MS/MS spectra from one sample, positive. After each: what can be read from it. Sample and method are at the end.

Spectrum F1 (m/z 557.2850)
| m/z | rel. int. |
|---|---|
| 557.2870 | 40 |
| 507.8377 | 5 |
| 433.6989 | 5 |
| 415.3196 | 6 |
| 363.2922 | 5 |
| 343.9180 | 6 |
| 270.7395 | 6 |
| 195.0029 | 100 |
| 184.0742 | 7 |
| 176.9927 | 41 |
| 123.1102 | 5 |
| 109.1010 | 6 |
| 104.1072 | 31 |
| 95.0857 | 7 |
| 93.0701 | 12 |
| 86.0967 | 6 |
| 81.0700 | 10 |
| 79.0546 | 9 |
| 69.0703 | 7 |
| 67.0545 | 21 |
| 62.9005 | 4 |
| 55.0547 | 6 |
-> A weak lead: LPG 20:3, C26H47O9P, [M+Na]+. Estimated probability 0.54. Retention time: 397 s.
Peaks: 55.0547 = C4H7+; 67.0545 = C5H7+; 69.0703 = C5H9+; 79.0546 = C6H7+; 81.0700 = C6H9+; 93.0701 = C7H9+; 95.0857 = C7H11+; 109.1010 = C8H13+; 176.9927 = C3H7NaO5P+; 195.0029 = C3H9NaO6P+; 415.3196 = C25H44NaO3+; 557.2870 = precursor

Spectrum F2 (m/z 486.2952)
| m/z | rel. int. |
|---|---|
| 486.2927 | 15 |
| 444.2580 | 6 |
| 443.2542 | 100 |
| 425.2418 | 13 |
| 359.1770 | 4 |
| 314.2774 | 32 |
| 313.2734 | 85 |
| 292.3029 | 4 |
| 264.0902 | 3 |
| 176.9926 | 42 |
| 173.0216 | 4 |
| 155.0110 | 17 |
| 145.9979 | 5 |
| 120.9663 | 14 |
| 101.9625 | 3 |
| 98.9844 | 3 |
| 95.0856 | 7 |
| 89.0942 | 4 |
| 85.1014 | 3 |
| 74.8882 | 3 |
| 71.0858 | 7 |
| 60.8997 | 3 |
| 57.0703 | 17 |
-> Likely the lipid LPE O-18:2 (C23H46NO6P, [M+Na]+). Estimated probability 0.84. Retention time: 398 s.
Peaks: 57.0703 = C4H9+; 71.0858 = C5H11+; 95.0856 = C7H11+; 145.9979 = C2H6NNaO3P+; 176.9926 = C3H7NaO5P+; 313.2734 = C19H37O3+; 425.2418 = C21H39NaO5P+ loss of C2H7NO; 443.2542 = C21H41NaO6P+ loss of C2H5N; 486.2927 = precursor

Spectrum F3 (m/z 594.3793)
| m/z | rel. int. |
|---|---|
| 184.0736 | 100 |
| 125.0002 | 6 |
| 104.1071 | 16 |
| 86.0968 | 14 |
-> A weak lead: PC 21:1;O, C29H56NO9P, [M+H]+. Estimated probability 0.54. Retention time: 399 s.
Peaks: 86.0968 = C5H12N+; 104.1071 = C5H14NO+; 125.0002 = C2H6O4P+; 184.0736 = C5H15NO4P+

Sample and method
Species: Mus musculus
MS platform: Q Exactive
Study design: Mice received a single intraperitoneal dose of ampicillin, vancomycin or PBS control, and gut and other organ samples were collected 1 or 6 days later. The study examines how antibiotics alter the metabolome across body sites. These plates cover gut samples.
Extract: methanol-water (1:1)
Method: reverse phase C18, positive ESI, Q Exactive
Material: colon
Data set: ABX 3D Mouse Plates 1-16
Keywords: 3DMouse
Accession: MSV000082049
